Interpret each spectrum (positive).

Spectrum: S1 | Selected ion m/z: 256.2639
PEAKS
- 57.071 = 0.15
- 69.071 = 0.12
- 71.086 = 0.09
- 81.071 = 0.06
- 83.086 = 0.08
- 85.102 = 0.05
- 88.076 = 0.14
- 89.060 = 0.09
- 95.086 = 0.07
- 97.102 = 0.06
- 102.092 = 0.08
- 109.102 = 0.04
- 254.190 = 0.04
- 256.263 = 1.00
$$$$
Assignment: Small ions: 102.092 C5H12NO+, 97.102 C7H13+, 88.076 C4H10NO+, 85.102 C6H13+, 83.086 C6H11+, 71.086 C5H11+, 69.071 C5H9+. RT = 38.0 min

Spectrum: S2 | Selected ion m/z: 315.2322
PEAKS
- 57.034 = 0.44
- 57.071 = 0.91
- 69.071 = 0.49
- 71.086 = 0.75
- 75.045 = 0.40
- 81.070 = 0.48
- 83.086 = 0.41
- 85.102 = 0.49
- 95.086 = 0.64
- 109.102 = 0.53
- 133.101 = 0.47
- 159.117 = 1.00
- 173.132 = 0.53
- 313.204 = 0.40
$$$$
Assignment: Small ions: 133.101 C10H13+, 109.102 C8H13+, 95.086 C7H11+, 85.102 C6H13+, 83.086 C6H11+, 81.070 C6H9+, 75.045 C3H7O2+, 71.086 C5H11+, 69.071 C5H9+, 57.071 C4H9+, 57.034 C3H5O+. RT = 38.0 min

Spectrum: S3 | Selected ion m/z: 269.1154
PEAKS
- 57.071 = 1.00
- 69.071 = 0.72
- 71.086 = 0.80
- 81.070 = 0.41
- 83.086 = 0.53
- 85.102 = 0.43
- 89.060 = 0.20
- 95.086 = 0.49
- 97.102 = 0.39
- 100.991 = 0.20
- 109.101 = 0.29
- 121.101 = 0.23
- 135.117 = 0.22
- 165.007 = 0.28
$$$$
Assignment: Small ions: 135.117 C10H15+, 121.101 C9H13+, 109.101 C8H13+, 97.102 C7H13+, 95.086 C7H11+, 89.060 C4H9O2+, 85.102 C6H13+, 83.086 C6H11+, 81.070 C6H9+, 71.086 C5H11+, 69.071 C5H9+, 57.071 C4H9+. Possible markers: 89.060 (polyethylene glycol unit). RT = 38.1 min

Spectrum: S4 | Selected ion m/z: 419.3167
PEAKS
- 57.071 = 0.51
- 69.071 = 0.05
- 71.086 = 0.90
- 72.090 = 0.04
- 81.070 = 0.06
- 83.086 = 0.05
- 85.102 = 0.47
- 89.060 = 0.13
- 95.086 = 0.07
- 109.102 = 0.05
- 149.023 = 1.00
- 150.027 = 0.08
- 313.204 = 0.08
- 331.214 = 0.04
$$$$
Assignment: Small ions: 95.086 C7H11+, 89.060 C4H9O2+, 85.102 C6H13+, 83.086 C6H11+, 81.070 C6H9+, 71.086 C5H11+, 69.071 C5H9+, 57.071 C4H9+. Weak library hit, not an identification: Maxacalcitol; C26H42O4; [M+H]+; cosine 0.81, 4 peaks. RT = 38.1 min

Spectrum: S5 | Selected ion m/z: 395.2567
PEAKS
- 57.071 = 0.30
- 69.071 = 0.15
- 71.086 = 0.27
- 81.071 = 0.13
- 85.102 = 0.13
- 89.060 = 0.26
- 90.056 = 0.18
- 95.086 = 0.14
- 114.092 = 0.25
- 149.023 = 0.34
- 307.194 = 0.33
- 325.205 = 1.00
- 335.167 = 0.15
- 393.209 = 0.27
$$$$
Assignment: Small ions: 114.092 C6H12NO+, 95.086 C7H11+, 90.056 C3H8NO2+, 89.060 C4H9O2+, 85.102 C6H13+, 81.071 C6H9+, 71.086 C5H11+, 69.071 C5H9+. Possible markers: 89.060 (polyethylene glycol unit). RT = 38.1 min

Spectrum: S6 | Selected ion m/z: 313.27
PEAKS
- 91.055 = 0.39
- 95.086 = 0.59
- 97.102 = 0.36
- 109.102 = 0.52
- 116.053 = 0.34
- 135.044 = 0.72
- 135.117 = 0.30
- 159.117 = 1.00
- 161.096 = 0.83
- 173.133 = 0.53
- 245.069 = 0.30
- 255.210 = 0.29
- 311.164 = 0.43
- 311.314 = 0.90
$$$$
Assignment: Small ions: 109.102 C8H13+, 97.102 C7H13+, 95.086 C7H11+, 91.055 C7H7+. Possible markers: 91.055 (benzyl or tropylium). RT = 38.1 min

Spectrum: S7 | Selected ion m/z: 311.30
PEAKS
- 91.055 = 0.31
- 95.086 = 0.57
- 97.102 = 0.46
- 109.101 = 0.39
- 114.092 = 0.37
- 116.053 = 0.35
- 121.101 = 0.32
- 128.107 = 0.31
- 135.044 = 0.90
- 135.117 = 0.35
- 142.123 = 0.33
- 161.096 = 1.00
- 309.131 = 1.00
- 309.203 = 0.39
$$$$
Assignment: Small ions: 109.101 C8H13+, 97.102 C7H13+, 95.086 C7H11+, 91.055 C7H7+. Possible markers: 91.055 (benzyl or tropylium). RT = 38.1 min

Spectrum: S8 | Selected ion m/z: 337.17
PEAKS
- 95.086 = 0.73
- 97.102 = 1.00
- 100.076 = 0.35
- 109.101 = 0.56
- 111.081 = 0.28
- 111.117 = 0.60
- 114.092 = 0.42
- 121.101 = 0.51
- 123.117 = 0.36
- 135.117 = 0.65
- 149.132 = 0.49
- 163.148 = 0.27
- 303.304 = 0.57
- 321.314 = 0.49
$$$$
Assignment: Small ions: 123.117 C9H15+, 121.101 C9H13+, 114.092 C6H12NO+, 111.117 C8H15+, 111.081 C7H11O+, 109.101 C8H13+, 100.076 C5H10NO+, 97.102 C7H13+, 95.086 C7H11+. RT = 38.1 min

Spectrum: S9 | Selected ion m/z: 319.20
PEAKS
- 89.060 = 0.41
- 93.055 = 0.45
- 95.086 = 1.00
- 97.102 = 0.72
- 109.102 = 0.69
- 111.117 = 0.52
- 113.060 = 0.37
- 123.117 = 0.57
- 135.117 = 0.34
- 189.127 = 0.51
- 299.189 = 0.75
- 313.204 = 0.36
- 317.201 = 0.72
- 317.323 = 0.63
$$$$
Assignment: Small ions: 135.117 C10H15+, 123.117 C9H15+, 113.060 C6H9O2+, 111.117 C8H15+, 109.102 C8H13+, 97.102 C7H13+, 95.086 C7H11+, 93.055 C3H9O3+, 89.060 C4H9O2+. Possible markers: 89.060 (polyethylene glycol unit). RT = 38.2 min

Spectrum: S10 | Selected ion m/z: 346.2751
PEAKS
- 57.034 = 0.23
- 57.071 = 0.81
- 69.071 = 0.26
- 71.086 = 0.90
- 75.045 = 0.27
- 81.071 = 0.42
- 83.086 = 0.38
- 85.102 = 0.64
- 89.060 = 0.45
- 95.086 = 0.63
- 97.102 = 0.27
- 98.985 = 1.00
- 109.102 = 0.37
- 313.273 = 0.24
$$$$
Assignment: Small ions: 109.102 C8H13+, 97.102 C7H13+, 95.086 C7H11+, 89.060 C4H9O2+, 85.102 C6H13+, 83.086 C6H11+, 81.071 C6H9+, 75.045 C3H7O2+, 71.086 C5H11+, 69.071 C5H9+. Possible markers: 89.060 (polyethylene glycol unit). RT = 38.2 min

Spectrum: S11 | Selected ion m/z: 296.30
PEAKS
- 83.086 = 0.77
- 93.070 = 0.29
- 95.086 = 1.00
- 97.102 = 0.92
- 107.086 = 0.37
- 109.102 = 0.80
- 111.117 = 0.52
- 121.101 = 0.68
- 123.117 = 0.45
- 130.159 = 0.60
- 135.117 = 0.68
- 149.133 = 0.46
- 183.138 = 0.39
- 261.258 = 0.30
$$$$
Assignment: Small ions: 95.086 C7H11+, 93.070 C7H9+, 83.086 C6H11+. RT = 38.2 min

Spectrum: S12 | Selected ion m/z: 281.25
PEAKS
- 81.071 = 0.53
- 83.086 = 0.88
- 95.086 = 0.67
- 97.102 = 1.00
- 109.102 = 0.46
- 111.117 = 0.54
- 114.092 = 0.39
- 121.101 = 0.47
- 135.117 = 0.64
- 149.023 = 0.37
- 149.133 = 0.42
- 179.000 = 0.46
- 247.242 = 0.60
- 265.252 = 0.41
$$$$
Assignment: Small ions: 97.102 C7H13+, 95.086 C7H11+, 83.086 C6H11+, 81.071 C6H9+. RT = 38.2 min

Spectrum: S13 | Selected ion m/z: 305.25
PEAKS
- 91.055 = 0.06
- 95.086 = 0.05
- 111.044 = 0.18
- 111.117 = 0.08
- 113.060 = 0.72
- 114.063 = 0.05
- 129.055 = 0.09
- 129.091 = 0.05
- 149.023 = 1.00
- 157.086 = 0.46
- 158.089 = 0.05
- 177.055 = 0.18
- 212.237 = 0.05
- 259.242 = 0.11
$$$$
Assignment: Small ions: 91.055 C7H7+. RT = 38.2 min

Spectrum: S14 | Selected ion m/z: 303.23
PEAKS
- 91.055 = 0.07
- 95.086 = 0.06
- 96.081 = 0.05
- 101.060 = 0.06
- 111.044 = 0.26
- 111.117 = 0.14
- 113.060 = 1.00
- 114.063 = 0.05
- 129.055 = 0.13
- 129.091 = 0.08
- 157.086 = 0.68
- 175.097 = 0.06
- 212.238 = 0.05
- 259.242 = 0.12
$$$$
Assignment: Small ions: 129.091 C7H13O2+, 129.055 C6H9O3+, 113.060 C6H9O2+, 111.117 C8H15+, 111.044 C6H7O2+, 101.060 C5H9O2+, 96.081 C6H10N+, 95.086 C7H11+, 91.055 C7H7+. RT = 38.2 min

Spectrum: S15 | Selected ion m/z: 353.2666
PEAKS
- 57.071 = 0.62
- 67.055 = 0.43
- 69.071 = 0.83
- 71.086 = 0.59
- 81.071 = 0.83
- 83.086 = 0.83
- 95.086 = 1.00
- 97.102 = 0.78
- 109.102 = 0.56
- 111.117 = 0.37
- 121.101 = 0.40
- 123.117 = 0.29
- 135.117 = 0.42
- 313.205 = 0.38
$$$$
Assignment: Small ions: 135.117 C10H15+, 123.117 C9H15+, 121.101 C9H13+, 111.117 C8H15+, 109.102 C8H13+, 97.102 C7H13+, 95.086 C7H11+, 83.086 C6H11+, 81.071 C6H9+, 71.086 C5H11+, 69.071 C5H9+, 67.055 C5H7+. RT = 38.3 min

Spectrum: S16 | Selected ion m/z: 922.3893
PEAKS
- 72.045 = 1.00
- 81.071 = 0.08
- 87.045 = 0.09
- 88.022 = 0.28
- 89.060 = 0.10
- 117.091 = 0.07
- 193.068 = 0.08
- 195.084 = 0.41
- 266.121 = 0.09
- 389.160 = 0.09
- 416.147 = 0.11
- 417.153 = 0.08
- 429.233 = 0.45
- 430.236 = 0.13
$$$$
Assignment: Small ions: 117.091 C6H13O2+, 89.060 C4H9O2+, 87.045 C4H7O2+, 81.071 C6H9+, 72.045 C3H6NO+. RT = 38.3 min

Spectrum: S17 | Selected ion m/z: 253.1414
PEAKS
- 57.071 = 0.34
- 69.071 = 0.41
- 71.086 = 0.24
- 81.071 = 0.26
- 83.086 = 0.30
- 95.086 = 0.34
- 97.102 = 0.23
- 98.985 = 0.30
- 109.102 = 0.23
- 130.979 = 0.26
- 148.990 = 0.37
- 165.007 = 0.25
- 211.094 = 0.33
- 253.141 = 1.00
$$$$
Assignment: Small ions: 109.102 C8H13+, 97.102 C7H13+, 95.086 C7H11+, 83.086 C6H11+, 81.071 C6H9+, 71.086 C5H11+, 69.071 C5H9+. RT = 38.3 min

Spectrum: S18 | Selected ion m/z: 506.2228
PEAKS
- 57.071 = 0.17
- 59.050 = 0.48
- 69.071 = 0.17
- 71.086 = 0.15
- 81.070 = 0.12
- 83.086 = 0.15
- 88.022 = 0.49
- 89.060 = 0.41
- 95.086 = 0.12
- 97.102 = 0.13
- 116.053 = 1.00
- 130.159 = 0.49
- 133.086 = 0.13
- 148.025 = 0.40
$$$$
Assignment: Small ions: 130.159 C8H20N+, 97.102 C7H13+, 95.086 C7H11+, 89.060 C4H9O2+, 83.086 C6H11+, 81.070 C6H9+, 71.086 C5H11+, 69.071 C5H9+, 59.050 C3H7O+, 57.071 C4H9+. Possible markers: 89.060 (polyethylene glycol unit). RT = 38.3 min

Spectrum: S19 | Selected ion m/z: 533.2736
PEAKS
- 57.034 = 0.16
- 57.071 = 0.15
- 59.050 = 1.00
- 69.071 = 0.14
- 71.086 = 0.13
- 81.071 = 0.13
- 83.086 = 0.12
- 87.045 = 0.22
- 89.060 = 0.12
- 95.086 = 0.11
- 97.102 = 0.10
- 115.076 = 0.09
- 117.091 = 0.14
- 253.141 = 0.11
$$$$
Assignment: Small ions: 117.091 C6H13O2+, 115.076 C6H11O2+, 97.102 C7H13+, 95.086 C7H11+, 89.060 C4H9O2+, 87.045 C4H7O2+, 83.086 C6H11+, 81.071 C6H9+, 71.086 C5H11+, 69.071 C5H9+, 59.050 C3H7O+. RT = 38.3 min

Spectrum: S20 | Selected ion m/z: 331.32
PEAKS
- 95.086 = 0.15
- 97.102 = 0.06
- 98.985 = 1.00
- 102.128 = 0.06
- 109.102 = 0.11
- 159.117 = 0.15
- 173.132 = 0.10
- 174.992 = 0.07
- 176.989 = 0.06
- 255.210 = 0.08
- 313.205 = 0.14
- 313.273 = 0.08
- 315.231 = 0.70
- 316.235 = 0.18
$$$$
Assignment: Small ions: 109.102 C8H13+, 102.128 C6H16N+, 97.102 C7H13+, 95.086 C7H11+. RT = 38.3 min

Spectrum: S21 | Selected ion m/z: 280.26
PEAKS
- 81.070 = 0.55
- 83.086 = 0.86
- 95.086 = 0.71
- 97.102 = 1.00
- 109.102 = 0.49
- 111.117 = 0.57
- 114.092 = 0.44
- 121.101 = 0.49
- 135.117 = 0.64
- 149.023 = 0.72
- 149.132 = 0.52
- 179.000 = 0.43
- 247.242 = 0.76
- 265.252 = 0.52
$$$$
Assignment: Unknown. RT = 38.3 min

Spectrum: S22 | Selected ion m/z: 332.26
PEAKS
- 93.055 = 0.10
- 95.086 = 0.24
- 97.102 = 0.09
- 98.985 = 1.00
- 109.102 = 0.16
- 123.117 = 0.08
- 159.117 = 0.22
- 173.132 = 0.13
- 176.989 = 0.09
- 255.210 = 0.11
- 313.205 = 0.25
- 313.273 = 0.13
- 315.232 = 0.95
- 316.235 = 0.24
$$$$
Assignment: Small ions: 123.117 C9H15+, 109.102 C8H13+, 97.102 C7H13+, 95.086 C7H11+, 93.055 C3H9O3+. RT = 38.3 min

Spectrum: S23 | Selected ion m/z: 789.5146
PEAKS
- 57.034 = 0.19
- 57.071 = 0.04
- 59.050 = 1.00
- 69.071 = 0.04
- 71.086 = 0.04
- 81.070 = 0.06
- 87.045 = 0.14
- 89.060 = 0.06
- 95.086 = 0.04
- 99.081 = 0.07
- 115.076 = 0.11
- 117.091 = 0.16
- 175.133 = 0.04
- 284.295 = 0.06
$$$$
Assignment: Small ions: 117.091 C6H13O2+, 115.076 C6H11O2+, 99.081 C6H11O+, 89.060 C4H9O2+, 87.045 C4H7O2+, 81.070 C6H9+, 59.050 C3H7O+, 57.034 C3H5O+. RT = 38.4 min

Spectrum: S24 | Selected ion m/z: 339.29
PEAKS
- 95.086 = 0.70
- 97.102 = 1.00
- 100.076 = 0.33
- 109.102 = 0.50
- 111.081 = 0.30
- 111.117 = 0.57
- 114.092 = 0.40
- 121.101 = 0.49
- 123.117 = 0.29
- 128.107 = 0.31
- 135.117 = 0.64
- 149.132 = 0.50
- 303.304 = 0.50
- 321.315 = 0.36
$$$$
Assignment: Small ions: 149.132 C11H17+, 135.117 C10H15+, 123.117 C9H15+, 121.101 C9H13+, 114.092 C6H12NO+, 111.117 C8H15+, 111.081 C7H11O+, 109.102 C8H13+, 100.076 C5H10NO+, 97.102 C7H13+, 95.086 C7H11+. RT = 38.4 min

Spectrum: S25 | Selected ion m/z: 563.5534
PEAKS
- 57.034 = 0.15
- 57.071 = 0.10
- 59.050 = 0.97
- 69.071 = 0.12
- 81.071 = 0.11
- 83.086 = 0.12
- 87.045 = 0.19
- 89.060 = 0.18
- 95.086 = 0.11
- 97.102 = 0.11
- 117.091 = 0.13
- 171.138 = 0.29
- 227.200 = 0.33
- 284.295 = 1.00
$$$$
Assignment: Small ions: 117.091 C6H13O2+, 97.102 C7H13+, 95.086 C7H11+, 89.060 C4H9O2+, 87.045 C4H7O2+, 83.086 C6H11+, 81.071 C6H9+, 69.071 C5H9+, 59.050 C3H7O+, 57.071 C4H9+. Possible markers: 89.060 (polyethylene glycol unit). RT = 38.4 min

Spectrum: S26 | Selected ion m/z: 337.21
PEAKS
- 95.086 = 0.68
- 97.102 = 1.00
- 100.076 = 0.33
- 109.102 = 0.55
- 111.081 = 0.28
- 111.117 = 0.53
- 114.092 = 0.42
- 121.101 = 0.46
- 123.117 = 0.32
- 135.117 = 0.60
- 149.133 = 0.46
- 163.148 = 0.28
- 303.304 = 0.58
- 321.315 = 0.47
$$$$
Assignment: Small ions: 149.133 C11H17+, 135.117 C10H15+, 123.117 C9H15+, 121.101 C9H13+, 114.092 C6H12NO+, 111.117 C8H15+, 111.081 C7H11O+, 109.102 C8H13+, 100.076 C5H10NO+, 97.102 C7H13+, 95.086 C7H11+. RT = 38.4 min

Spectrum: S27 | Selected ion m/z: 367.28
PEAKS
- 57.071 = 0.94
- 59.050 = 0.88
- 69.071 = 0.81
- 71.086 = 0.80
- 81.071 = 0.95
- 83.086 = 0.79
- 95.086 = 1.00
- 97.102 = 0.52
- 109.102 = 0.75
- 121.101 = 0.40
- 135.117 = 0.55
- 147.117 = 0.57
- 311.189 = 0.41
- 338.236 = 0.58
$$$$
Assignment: Small ions: 147.117 C11H15+, 135.117 C10H15+, 121.101 C9H13+, 109.102 C8H13+, 97.102 C7H13+, 95.086 C7H11+, 83.086 C6H11+, 81.071 C6H9+, 71.086 C5H11+, 69.071 C5H9+, 59.050 C3H7O+. RT = 38.4 min

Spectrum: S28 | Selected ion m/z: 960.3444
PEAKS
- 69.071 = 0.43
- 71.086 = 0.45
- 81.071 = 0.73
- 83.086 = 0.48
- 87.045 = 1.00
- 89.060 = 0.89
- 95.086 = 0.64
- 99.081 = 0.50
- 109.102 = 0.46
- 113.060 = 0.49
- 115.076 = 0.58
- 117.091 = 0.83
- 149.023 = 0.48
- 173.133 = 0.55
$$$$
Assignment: Small ions: 173.133 C13H17+, 117.091 C6H13O2+, 115.076 C6H11O2+, 113.060 C6H9O2+, 109.102 C8H13+, 99.081 C6H11O+, 95.086 C7H11+, 89.060 C4H9O2+, 87.045 C4H7O2+, 83.086 C6H11+, 81.071 C6H9+, 71.086 C5H11+, 69.071 C5H9+. Possible markers: 89.060 (polyethylene glycol unit). RT = 38.4 min

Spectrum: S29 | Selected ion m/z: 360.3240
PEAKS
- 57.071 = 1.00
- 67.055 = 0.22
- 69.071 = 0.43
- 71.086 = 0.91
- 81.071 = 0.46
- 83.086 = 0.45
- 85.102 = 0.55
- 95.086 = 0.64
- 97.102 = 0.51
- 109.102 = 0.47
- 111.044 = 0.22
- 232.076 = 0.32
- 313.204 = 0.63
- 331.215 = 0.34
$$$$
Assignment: Small ions: 111.044 C6H7O2+, 109.102 C8H13+, 97.102 C7H13+, 95.086 C7H11+, 85.102 C6H13+, 83.086 C6H11+, 81.071 C6H9+, 71.086 C5H11+, 69.071 C5H9+, 67.055 C5H7+. RT = 38.4 min

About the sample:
Source: Theonella swinhoei
MS platform: Q Exactive
Preparation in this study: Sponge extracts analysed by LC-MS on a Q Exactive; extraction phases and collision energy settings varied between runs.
Project: Theonella swinhoei (white chemotype)
